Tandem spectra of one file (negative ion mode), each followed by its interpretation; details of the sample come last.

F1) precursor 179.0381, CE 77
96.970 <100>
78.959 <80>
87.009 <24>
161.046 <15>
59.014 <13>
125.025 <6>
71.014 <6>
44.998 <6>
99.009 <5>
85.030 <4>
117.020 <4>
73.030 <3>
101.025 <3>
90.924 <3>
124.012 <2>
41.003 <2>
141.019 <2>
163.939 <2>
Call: Best ion formula, uncertain: C6H11O4S-. This spectrum alone may not be enough to confirm it. Some main peaks are unassigned, so the spectrum may be mixed. The spectrum may be mixed. Retention 8.3 min.

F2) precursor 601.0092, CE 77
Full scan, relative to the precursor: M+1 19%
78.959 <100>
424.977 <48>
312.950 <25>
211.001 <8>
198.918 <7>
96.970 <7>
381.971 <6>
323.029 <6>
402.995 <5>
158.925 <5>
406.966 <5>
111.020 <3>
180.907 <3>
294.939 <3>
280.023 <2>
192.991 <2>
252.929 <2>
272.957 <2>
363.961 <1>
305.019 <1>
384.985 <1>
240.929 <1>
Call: Mass differences fit C6H8O6 to 424.977. Likely Uridine 5'-diphosphoglucuronic acid, O=C(O)C1OC(OP(=O)(O)OP(=O)(O)OCC2OC(n3ccc(=O)[nH]c3=O)C(O)C2O)C(O)C(O)C1O or a close isomer (C15H22N2O18P2, [M+Na-2H]-). Class: Pyrimidine nucleotides. Another ion of the same compound would help confirm this. Retention 8.3 min.

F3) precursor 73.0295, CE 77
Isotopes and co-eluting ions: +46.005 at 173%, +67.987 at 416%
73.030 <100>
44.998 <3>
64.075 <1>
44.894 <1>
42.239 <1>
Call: Mass differences fit C2H4 to 44.998. The ion is C3H5O2-. A better scan would help confirm this. Retention 8.3 min.

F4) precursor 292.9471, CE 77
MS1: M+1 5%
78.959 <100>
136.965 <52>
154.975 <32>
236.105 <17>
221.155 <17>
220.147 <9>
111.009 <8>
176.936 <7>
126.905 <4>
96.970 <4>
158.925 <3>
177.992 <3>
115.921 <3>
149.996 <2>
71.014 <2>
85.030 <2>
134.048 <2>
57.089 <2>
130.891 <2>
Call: Likely inorganic or metal-containing ion. Retention 8.3 min.

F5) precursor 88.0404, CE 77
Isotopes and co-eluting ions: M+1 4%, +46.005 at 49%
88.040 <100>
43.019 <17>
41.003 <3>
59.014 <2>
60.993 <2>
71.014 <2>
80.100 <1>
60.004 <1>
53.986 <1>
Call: Mass differences fit CH3NO to 43.019. Tentatively Lactamide, CC(O)C(N)=O (C3H7NO2, [M-H]-). Retention 8.3 min.
Structure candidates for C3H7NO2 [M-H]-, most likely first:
- Lactamide, CC(O)C(N)=O, p=0.65
- Alanine, CC(N)C(=O)O, p=0.04
- none of these, p=0.31

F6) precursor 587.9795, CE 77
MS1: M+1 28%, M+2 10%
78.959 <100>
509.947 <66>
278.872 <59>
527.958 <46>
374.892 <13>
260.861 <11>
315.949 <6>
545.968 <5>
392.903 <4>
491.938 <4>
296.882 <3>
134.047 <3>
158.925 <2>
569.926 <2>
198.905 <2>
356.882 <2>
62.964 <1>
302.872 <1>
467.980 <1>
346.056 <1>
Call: Likely inorganic or metal-containing ion. Retention 8.3 min.

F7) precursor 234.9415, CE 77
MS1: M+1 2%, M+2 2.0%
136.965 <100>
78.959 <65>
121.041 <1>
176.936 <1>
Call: Mass differences fit H3PO4 to 136.965. Ion C2H5O9P2-, likely [M-H]- of C2H6O9P2; structure open. Retention 8.3 min.
Structure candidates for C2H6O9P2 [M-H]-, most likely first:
- phosphono 2-phosphonooxyacetate, O=C(COP(=O)(O)O)OP(=O)(O)O, p=0.19
- O=C(O)COP(=O)(O)OP(=O)(O)O (in silico), p=0.07
- O=C(O)C(OP(=O)(O)O)P(=O)(O)O (in silico), p=0.03
- none of these, p=0.71

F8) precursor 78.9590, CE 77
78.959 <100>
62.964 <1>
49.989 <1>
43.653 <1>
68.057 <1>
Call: Likely inorganic or metal-containing ion. A better scan would help confirm this. Retention 8.3 min.

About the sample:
Sample origin: Mus musculus
MS platform: Thermo orbitrap exploris 240
Preparation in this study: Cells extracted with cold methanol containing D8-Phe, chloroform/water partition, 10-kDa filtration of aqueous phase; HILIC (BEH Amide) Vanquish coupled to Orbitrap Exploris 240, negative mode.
Genotype: control (empty vector)
Treatment: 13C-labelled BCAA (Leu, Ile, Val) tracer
Material: differentiated brown adipocytes
Time: 24 h
This injection: chromatography: HILIC; ACQUITY UPLC BEH Amide (100 × 2.1mm, 1.7um)
Data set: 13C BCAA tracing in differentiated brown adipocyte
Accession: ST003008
